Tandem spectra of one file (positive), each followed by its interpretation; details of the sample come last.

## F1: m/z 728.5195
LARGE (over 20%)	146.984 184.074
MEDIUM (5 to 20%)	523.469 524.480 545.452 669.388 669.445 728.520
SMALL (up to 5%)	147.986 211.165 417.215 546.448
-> Mass differences fit C3H9N to 669.445. Best ion formula, uncertain: C38H76NNaO8P+. Eluted at 716 s.

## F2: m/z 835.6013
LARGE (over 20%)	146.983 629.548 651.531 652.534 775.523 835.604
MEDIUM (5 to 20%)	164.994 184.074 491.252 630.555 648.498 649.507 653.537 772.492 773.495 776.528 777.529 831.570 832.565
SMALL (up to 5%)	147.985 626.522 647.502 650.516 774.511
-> A weak lead: PC 40:6, C48H84NO8P, [M+H]+. What was isolated is the M+1 isotope of that ion. Eluted at 714 s.

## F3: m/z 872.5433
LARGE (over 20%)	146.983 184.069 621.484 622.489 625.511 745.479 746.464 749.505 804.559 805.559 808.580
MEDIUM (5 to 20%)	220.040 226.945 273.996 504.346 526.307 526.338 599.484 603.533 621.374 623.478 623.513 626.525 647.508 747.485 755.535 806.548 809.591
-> Best ion formula, uncertain: C47H80NNaO10P+. Another ion of the same compound would help confirm this. Eluted at 742 s.

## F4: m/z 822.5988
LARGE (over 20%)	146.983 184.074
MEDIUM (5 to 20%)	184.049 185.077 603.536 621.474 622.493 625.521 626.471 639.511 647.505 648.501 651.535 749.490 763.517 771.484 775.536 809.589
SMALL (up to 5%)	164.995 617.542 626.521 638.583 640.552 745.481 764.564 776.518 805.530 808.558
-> Best ion formula, uncertain: C47H85NO8P+. Eluted at 693 s.

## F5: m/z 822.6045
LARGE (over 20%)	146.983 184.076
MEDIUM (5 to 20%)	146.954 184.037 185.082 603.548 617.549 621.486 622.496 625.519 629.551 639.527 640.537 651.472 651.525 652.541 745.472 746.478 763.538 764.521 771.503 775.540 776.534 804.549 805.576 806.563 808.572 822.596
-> Mass differences fit C3H9N to 763.538. Best ion formula, uncertain: C47H85NO8P+. Eluted at 660 s.

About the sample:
Source given for the study: animalia
Mass spectrometer: maXis
Preparation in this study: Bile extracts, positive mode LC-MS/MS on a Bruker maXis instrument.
Material: bile
Method: positive mode LC-MS/MS, maXis
Project: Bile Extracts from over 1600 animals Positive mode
Tags: Bile Acids, Animals, Bile Salts
